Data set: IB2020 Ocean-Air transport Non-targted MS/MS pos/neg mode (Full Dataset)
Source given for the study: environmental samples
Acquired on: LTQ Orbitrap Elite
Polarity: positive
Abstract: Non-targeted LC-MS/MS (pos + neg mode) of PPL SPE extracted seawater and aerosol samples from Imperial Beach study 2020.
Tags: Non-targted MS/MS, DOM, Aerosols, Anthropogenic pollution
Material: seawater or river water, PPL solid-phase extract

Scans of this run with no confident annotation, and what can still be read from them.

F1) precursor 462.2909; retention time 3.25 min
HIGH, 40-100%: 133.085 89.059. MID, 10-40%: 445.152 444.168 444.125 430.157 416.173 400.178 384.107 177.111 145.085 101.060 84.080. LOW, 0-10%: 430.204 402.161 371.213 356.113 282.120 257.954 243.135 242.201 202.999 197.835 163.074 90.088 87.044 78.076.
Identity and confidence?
Ion C19H44NO11+, likely [M+NH4]+ of C19H40O11; structure open. Likely class: Glycerolipids. A better scan would help confirm this. Estimated probability 0.92.
Ranked candidates for C19H40O11 [M+NH4]+: OCCOCCOCCOCCOCC(O)COCCOCCOCCOCCO (in silico) (0.05) | OCCOCCOCCOCCOCCOCC(O)COCCOCCOCCO (in silico) (0.05) | not listed (0.90)
Peak formulas, by exact mass: 87.044 C4H7O2+ | 89.059 C4H9O2+ | 101.060 C5H9O2+ | 133.085 C6H13O3+ | 145.085 C7H13O3+ | 163.074 C10H11O2+ | 177.111 C8H17O4+

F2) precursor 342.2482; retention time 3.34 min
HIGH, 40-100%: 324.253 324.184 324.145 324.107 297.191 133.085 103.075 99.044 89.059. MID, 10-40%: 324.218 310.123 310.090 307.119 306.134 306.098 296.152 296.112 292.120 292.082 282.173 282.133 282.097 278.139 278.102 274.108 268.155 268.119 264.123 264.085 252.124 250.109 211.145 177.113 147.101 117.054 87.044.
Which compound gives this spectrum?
Best ion formula, uncertain: C15H36NO7+. A better scan would help confirm this.

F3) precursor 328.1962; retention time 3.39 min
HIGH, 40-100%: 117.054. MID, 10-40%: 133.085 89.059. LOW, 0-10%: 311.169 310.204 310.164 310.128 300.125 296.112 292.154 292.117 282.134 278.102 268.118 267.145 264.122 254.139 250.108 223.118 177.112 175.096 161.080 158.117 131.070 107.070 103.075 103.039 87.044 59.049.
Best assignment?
[M+NH4]+ of C13H26O8, probably COC(=O)COCCOCCOCCOCCOCCO. Estimated probability 0.72.
Ranked candidates for C13H26O8 [M+NH4]+: COC(=O)COCCOCCOCCOCCOCCO (0.72) | not listed (0.28)
Peak formulas, by exact mass: 89.059 C4H9O2+ (piece *CCOCCO) | 117.054 C5H9O3+ | 133.085 C6H13O3+ (piece *CCOCCOCCO) | 161.080 C7H13O4+ (C6H17NO4 lost) | 177.112 C8H17O4+ (piece *CCOCCOCCOCCO) | 311.169 C13H27O8+ (NH3 lost)

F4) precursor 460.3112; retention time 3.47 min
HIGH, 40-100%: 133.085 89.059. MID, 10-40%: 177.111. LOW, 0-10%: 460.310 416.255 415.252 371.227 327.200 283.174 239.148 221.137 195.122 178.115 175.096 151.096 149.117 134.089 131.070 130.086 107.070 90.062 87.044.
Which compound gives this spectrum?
[M+NH4]+ of C20H42O10; best candidate, uncertain: PEG-10EO, CCOCCOCCOCCOCCOCCOCCOCCOCCOCCO. Estimated probability 0.55.
Ranked candidates for C20H42O10 [M+NH4]+: PEG-10EO, CCOCCOCCOCCOCCOCCOCCOCCOCCOCCO (0.55) | not listed (0.45)
Peak formulas, by exact mass: 89.059 C4H9O2+ | 107.070 C4H11O3+ | 133.085 C6H13O3+ | 177.111 C8H17O4+ | 415.252 C18H39O10+ (C2H7N lost) | 460.310 precursor

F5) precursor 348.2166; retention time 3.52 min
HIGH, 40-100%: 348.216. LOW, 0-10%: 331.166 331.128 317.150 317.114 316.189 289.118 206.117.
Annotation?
Composition C20H30NO4+; not identified further. A better scan would help confirm this.

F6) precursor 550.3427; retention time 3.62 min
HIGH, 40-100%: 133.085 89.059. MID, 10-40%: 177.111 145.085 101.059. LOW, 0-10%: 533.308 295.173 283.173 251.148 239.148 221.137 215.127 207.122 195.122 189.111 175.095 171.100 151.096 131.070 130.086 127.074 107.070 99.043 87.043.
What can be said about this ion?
Tentatively OCCOCCOCCOCC(COCCOCCO)(COCCOCCO)COCCOCCO or a related isomer (C23H48O13, [M+NH4]+). Estimated probability 0.52.
Peak formulas, by exact mass: 87.043 C4H7O2+ | 89.059 C4H9O2+ | 101.059 C5H9O2+ | 107.070 C4H11O3+ | 133.085 C6H13O3+ | 145.085 C7H13O3+ | 177.111 C8H17O4+ | 189.111 C9H17O4+

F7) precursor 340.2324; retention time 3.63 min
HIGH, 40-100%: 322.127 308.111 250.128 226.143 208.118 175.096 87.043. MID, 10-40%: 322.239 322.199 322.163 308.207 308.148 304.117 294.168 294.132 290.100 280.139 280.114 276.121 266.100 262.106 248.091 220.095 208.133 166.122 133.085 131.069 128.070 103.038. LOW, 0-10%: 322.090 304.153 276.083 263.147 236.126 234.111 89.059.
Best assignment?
Best ion formula, uncertain: C15H34NO7+. A better scan would help confirm this.

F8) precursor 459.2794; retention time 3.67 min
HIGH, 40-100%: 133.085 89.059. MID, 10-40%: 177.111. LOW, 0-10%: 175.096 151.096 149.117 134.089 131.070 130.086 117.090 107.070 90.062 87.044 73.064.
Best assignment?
[M+H]+ of C20H42O11, probably decaethylene glycol, OCCOCCOCCOCCOCCOCCOCCOCCOCCOCCO. Estimated probability 0.72.
Ranked candidates for C20H42O11 [M+H]+: decaethylene glycol, OCCOCCOCCOCCOCCOCCOCCOCCOCCOCCO (0.72) | not listed (0.28)
Peak formulas, by exact mass: 87.044 C4H7O2+ | 89.059 C4H9O2+ (piece *CCOCCO) | 107.070 C4H11O3+ (piece *OCCOCCO) | 133.085 C6H13O3+ (piece *CCOCCOCCO) | 177.111 C8H17O4+ (piece *CCOCCOCCOCCO)

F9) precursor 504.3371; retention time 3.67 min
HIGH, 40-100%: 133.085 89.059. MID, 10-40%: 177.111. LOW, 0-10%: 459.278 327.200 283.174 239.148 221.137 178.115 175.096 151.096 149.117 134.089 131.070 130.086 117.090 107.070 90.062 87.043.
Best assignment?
[M+NH4]+ of C22H46O11; best candidate, uncertain: CCOCCOCCOCCOCCOCCOCCOCCOCCOCCOCCO. Likely class: Organooxygen compounds. Estimated probability 0.64.
Ranked candidates for C22H46O11 [M+NH4]+: CCOCCOCCOCCOCCOCCOCCOCCOCCOCCOCCO (0.64) | OCCOCCOCCOCCOCCCCOCCOCCOCCOCCOCCO (0.03) | not listed (0.33)
Peak formulas, by exact mass: 87.043 C4H7O2+ | 89.059 C4H9O2+ | 107.070 C4H11O3+ | 131.070 C6H11O3+ | 133.085 C6H13O3+ | 177.111 C8H17O4+

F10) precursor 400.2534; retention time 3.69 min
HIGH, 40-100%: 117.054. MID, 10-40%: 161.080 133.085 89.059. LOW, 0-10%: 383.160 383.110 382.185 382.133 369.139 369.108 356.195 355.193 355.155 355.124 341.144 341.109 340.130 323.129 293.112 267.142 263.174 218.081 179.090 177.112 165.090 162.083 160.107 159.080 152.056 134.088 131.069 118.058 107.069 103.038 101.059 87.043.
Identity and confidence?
Ion C17H38NO9+, likely [M+NH4]+ of C17H34O9; structure open. Estimated probability 0.85.
Ranked candidates for C17H34O9 [M+NH4]+: CCOCCOCCOCCOCCOCCOCCOCC(=O)OC (0.50) | CCOC(=O)CCOCCOCCOCCOCCOCCOCCO (0.14) | not listed (0.36)
Peak formulas, by exact mass: 89.059 C4H9O2+ | 117.054 C5H9O3+ | 133.085 C6H13O3+ | 161.080 C7H13O4+ | 177.112 C8H17O4+

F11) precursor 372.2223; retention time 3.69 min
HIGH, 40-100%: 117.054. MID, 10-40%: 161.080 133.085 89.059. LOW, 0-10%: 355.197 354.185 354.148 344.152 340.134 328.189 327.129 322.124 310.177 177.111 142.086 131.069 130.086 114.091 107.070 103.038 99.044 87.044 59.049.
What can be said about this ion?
[M+NH4]+ of C15H30O9, probably COC(=O)COCCOCCOCCOCCOCCOCCO. Likely class: Carboxylic acids and derivatives. Estimated probability 0.73.
Ranked candidates for C15H30O9 [M+NH4]+: COC(=O)COCCOCCOCCOCCOCCOCCO (0.73) | O=C(O)CCOCCOCCOCCOCCOCCOCCO (0.05) | not listed (0.22)
Peak formulas, by exact mass: 89.059 C4H9O2+ (piece *CCOCCO) | 117.054 C5H9O3+ | 133.085 C6H13O3+ (piece *CCOCCOCCO) | 161.080 C7H13O4+ | 177.111 C8H17O4+ (piece *CCOCCOCCOCCO)

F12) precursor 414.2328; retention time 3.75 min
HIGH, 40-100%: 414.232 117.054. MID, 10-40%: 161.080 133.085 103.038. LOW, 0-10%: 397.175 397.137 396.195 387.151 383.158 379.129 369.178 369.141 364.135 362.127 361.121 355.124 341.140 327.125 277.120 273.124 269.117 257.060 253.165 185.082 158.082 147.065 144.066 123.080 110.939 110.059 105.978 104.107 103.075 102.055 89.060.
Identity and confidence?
Ion C17H36NO10+, likely [M+NH4]+ of C17H32O10; structure open. Likely class: Carboxylic acids and derivatives. A better scan would help confirm this. Estimated probability 0.89.
Ranked candidates for C17H32O10 [M+NH4]+: COC(=O)CCOCCOCCOCCOCCOCCOCC(=O)OC (0.16) | COC(=O)CCOCCOCCOCCOCCOCCOCCC(=O)O (0.07) | CCOC(=O)COCCOCCOCCOCCOCCOCC(=O)OC (in silico) (0.07) | not listed (0.70)
Peak formulas, by exact mass: 89.060 C4H9O2+ | 103.038 C4H7O3+ | 103.075 C5H11O2+ | 117.054 C5H9O3+ | 123.080 C8H11O+ | 133.085 C6H13O3+ | 147.065 C6H11O4+ | 161.080 C7H13O4+ | 414.232 precursor

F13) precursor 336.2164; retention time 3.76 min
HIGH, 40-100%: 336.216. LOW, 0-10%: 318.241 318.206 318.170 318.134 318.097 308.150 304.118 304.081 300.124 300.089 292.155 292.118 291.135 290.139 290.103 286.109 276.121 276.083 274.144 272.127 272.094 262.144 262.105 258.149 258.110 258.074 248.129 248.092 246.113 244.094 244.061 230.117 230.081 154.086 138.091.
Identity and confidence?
Reads as calcium adduct ion (CaC13H34N3O4+). Estimated probability 0.58.

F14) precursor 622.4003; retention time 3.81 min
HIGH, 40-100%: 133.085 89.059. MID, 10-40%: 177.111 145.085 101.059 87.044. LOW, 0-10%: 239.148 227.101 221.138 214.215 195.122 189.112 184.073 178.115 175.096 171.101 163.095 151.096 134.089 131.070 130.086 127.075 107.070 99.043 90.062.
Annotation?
Ion C27H60NO14+, likely [M+NH4]+ of C27H56O14; structure open. Likely class: Organooxygen compounds. Estimated probability 0.86.
Ranked candidates for C27H56O14 [M+NH4]+: COCCOCCOCCOCCOCCOCCOCCOCCOCCOCCOCCOCCOCCO (0.24) | OCCOCCOCCOCCOCCOCCOCCCOCCOCCOCCOCCOCCOCCO (in silico) (0.04) | CC(COCCOCCOCCOCCOCCOCCO)OCCOCCOCCOCCOCCOCCO (in silico) (0.03) | CC(O)COCCOCCOCCOCCOCCOCCOCCOCCOCCOCCOCCOCCO (in silico) (0.03) | not listed (0.66)
Peak formulas, by exact mass: 87.044 C4H7O2+ | 89.059 C4H9O2+ | 101.059 C5H9O2+ | 107.070 C4H11O3+ | 131.070 C6H11O3+ | 133.085 C6H13O3+ | 145.085 C7H13O3+ | 177.111 C8H17O4+

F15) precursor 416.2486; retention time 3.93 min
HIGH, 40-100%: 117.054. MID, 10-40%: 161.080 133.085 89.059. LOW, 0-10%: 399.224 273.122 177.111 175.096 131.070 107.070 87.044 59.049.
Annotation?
[M+NH4]+ of C17H34O10, probably COC(=O)COCCOCCOCCOCCOCCOCCOCCO. Estimated probability 0.70.
Ranked candidates for C17H34O10 [M+NH4]+: COC(=O)COCCOCCOCCOCCOCCOCCOCCO (0.70) | O=C(O)CCOCCOCCOCCOCCOCCOCCOCCO (0.04) | not listed (0.26)
Peak formulas, by exact mass: 89.059 C4H9O2+ (piece *CCOCCO) | 117.054 C5H9O3+ | 133.085 C6H13O3+ (piece *CCOCCOCCO) | 161.080 C7H13O4+ | 177.111 C8H17O4+ (piece *CCOCCOCCOCCO)
